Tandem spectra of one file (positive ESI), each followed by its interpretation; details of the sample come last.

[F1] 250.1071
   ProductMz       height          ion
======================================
    158.0959          100 C11H12N+ (C2H4O4 lost)
    156.0811           66 C11H10N+ (C2H6O4 lost)
    157.0878           51  C11H11N+•
    144.0809           50   C10H10N+
    168.0806           50 C12H10N+ (CH6O4 lost)
    174.0905           43 C11H12NO+ (C2H4O3 lost)
    143.0722           27   C10H9N+•
    186.0903           26
    130.0658           20     C9H8N+
    132.0826           20
    159.0988           15
    172.0725           10
    232.0956           10
    175.0920            9
    169.0847            9
    129.0693            9     C10H9+
    146.0603            9    C9H8NO+
    196.0781            9
    154.0640            8
    158.0574            5
    214.0848            5
    118.0653            5     C8H8N+
Interpretation: Best ion formula, uncertain: C13H16NO4+. RT = 244 s

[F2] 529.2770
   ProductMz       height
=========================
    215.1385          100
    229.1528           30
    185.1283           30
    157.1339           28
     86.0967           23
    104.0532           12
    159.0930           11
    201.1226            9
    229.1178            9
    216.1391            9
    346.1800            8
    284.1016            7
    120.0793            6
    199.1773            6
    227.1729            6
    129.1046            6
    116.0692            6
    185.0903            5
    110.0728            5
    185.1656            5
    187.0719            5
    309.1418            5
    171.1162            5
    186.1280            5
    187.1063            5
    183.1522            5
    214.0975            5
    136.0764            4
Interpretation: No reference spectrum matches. No formula scored well. Fragments with one fitting formula: 157.1339 C8H17N2O+, 86.0967 C5H12N+. Often a marker: 86.0967 (leucine or isoleucine immonium); isomers are possible. RT = 247 s

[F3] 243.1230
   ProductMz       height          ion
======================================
    135.0797          100    C9H11O+
    181.0860           26 C10H13O3+ (C2H6O2 lost)
    165.0906           18 C10H13O2+ (C2H6O3 lost)
    123.0800           17    C8H11O+
    136.0830           12
    207.1004            6
    183.1013            5 C10H15O3+ (C2H4O2 lost)
Interpretation: Best ion formula, uncertain: C12H19O5+. This ion alone may not settle the call. RT = 258 s

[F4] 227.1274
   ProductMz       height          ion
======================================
    123.0803          100    C8H11O+
    149.0953           75 C10H13O+ (C2H6O3 lost)
    163.1125           60 C11H15O+ (CH2O2 + H2O lost)
    135.0795           41
    105.0686           14
    121.1042           12
    124.0818           11
    209.1170           11 C12H17O3+ (H2O lost)
    150.1025           10
    119.0859           10     C9H11+
    137.0967            8 C9H13O+ (C3H6O3 lost)
    148.0889            8
     93.0714            8
    109.1010            8     C8H13+
     91.0534            8      C7H7+
    164.1161            7
    107.0857            7     C8H11+
     95.0841            7
    109.0648            7     C7H9O+
    145.1015            6 C11H13+ (CH6O4 lost)
    136.0831            5
    143.0886            5
Interpretation: Ion C12H19O4+, likely [M+H]+ of C12H18O4; structure open. RT = 291 s.
Possible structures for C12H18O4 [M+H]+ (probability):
  0.10 12-hydroxyjasmonic acid, O=C(O)CC1CCC(=O)C1CC=CCCO
  0.03 Cc1c(CCC(=O)O)oc(CC(C)O)c1C (in silico)
  0.87 other

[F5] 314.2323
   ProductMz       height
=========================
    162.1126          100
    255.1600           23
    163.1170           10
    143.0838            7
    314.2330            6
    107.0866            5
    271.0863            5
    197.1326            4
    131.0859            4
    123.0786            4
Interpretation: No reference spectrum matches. Tentative formulas, best first: C17H32NO4+, score 0.55. If C17H32NO4+: fragments: 255.1600 C14H23O4+, 197.1326 C15H17+, 162.1126 C7H16NO3+, 131.0859 C10H11+, 107.0866 C8H11+. Mass differences fit C3H9N to 255.1600. RT = 310 s

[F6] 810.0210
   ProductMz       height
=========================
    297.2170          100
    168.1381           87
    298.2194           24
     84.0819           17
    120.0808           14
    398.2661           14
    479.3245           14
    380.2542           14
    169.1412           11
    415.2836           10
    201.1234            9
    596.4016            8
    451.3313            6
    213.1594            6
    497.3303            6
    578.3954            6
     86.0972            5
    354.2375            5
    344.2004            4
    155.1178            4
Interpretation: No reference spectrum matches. No formula scored well. Fragments with one fitting formula: 168.1381 C10H18NO+, 120.0808 C8H10N+. RT = 356 s

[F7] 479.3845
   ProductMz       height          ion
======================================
    479.3852          100  precursor
    116.0709           41  C5H10NO2+
    420.3120           32 C25H42NO4+ (C3H9N lost)
    158.0814           21  C7H12NO3+
    421.3151           11
    402.3011            9 C25H40NO3+ (C3H11NO lost)
    112.0776            5
     88.0776            4
    114.0556            4   C5H8NO2+
    119.0848            3     C9H11+
    376.3209            3 C24H42NO2+
    403.2990            3
    117.0742            3
    159.0845            3
    175.1465            2
    422.3190            2
    147.1162            2    C11H15+
    105.0695            2      C8H9+
    184.0746            2
    147.0835            2
    461.3756            2 C28H49N2O3+ (H2O lost)
    398.3161            2
Interpretation: Best ion formula, uncertain: C28H51N2O4+. This scan alone may not settle the call. RT = 362 s

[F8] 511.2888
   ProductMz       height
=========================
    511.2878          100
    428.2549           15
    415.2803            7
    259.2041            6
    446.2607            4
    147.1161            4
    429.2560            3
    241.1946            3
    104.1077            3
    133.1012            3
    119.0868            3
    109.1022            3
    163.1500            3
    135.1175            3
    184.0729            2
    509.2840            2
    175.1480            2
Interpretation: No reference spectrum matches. No formula scored well. Fragments with one fitting formula: 135.1175 C10H15+, 133.1012 C10H13+. RT = 386 s

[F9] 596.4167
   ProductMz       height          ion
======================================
    130.0862          100  C6H12NO2+
    578.4041           47 C33H56NO7+ (H2O lost)
    579.4073           18
    537.3036            9
    131.0881            8
     84.0810            6    C5H10N+
    580.4096            5
    221.1514            4
Interpretation: Best ion formula, uncertain: C33H58NO8+. RT = 400 s

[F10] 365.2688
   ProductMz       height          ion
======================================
    139.0389          100    C7H7O3+
    155.0342           95    C7H7O4+
    365.2687           94  precursor
    165.0550           39    C9H9O3+
    137.0603           22    C8H9O2+
    123.0456           13
    331.2609            9
    166.0582            8
    127.0401            8
    153.0552            6    C8H9O3+
    347.2599            6
    119.0490            6     C8H7O+
    133.0998            6
    145.1005            6    C11H13+
     95.0873            6
    179.0674            6
    159.1169            6    C12H15+
    105.0699            5      C8H9+
    147.1180            5    C11H15+
    151.0350            5
    121.0663            5
    135.0829            4
    363.2094            4
    175.1481            4    C13H19+
Interpretation: Tentatively 1-(2,4,6-trihydroxyphenyl)hexadecan-1-one, CCCCCCCCCCCCCCCC(=O)c1c(O)cc(O)cc1O or a related isomer (C22H36O4, [M+H]+). Class: Organooxygen compounds. RT = 456 s.
Possible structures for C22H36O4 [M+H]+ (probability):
  0.41 1-(2,4,6-trihydroxyphenyl)hexadecan-1-one, CCCCCCCCCCCCCCCC(=O)c1c(O)cc(O)cc1O
  0.19 1-(2,3,4-trihydroxyphenyl)hexadecan-1-one, CCCCCCCCCCCCCCCC(=O)c1ccc(O)c(O)c1O
  0.40 other

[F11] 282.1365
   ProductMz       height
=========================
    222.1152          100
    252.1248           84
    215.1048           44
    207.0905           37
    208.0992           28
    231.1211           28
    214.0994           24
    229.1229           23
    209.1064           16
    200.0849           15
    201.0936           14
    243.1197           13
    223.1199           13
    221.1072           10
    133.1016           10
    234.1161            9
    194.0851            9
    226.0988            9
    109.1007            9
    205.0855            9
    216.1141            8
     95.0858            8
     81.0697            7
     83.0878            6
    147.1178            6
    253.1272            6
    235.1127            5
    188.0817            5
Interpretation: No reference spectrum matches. No formula scored well. Mass differences fit C2H4O2 to 222.1152. Fragments with one fitting formula: 133.1016 C10H13+, 95.0858 C7H11+, 81.0697 C6H9+. RT = 500 s

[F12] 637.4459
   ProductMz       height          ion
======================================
    301.2162          100  C20H29O2+
    283.2070           68   C20H27O+
    177.0913           47  C11H13O2+
    255.2110           47    C19H27+
    133.1014           47    C10H13+
    171.1172           46    C13H15+
    199.1474           46    C15H19+
    159.1167           45    C12H15+
    245.1531           44  C16H21O2+
    131.0854           42    C10H11+
    143.0849           40    C11H11+
    231.1387           39  C15H19O2+
    157.1016           36    C12H13+
    109.1017           35     C8H13+
    145.1006           34    C11H13+
    185.1324           33    C14H17+
    219.1376           32  C14H19O2+
    197.1296           31
    209.1321           31    C16H17+
    215.1423           31
    147.1156           28
    302.2180           28
    147.0780           28
    173.1327           28    C13H17+
    265.1959           25    C20H25+
    121.1015           25     C9H13+
    183.1163           25    C14H15+
    119.0854           24     C9H11+
Interpretation: Best ion formula, uncertain: C40H61O6+. RT = 537 s

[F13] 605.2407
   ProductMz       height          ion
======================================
    605.2394          100  precursor
    501.2303           99
    499.2150           48
    603.2250           45
    502.2343           40
    500.2173           25 C29H30N3O5+
    546.2248           20 C33H30N4O4+•
    544.2134           14
    503.2399           13
    489.2339           13
    473.2349           11 C31H29N4O+
    547.2294            9
    484.1926            7 C33H26NO3+
    471.2222            7
    467.2491            7  C34H31N2+
    474.2431            7 C33H32NO2+
    545.2156            6
    475.2423            6
    486.2035            5 C28H28N3O5+
    603.4373            5
    457.2322            4
Interpretation: Best ion formula, uncertain: C35H33N4O6+. Class: Tetrapyrroles and derivatives. RT = 540 s.
Possible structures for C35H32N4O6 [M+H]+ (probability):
  0.42 C=Cc1c(C)c2cc3nc(c4c5[nH]c(cc6nc(cc1[nH]2)C(C)=C6CC)c(C)c5C(=O)C4(O)C(=O)OC)C(C=CC(=O)O)=C3C
  0.58 other

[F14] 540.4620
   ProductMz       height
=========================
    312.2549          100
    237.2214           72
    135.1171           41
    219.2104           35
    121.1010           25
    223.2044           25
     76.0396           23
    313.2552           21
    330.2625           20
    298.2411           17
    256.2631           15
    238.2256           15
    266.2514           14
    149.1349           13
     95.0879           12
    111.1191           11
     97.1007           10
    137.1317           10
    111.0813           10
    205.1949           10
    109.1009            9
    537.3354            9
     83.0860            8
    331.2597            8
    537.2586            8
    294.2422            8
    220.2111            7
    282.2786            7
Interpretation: Ion C32H62NO5+, likely [M+H]+ of C32H61NO5; structure open. RT = 631 s

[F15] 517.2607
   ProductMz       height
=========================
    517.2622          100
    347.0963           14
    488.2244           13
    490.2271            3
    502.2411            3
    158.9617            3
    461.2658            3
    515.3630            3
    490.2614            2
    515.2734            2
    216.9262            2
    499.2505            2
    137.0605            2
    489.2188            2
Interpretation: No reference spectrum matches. Tentative formulas, best first: C23H42NaO11+, score 0.10; C29H41O6S+, score 0.08. Mass differences fit H2O to 499.2505. RT = 661 s

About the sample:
Species: Kyphosus vaigiensis
Instrument: maXis
Preparation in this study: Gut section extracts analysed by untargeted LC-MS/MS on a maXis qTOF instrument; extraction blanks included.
Setting: wild-caught
Treatment: wild diet
Material: hindgut
Title: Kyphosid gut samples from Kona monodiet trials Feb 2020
Tags: fish, seaweed, digestion, metabolomics
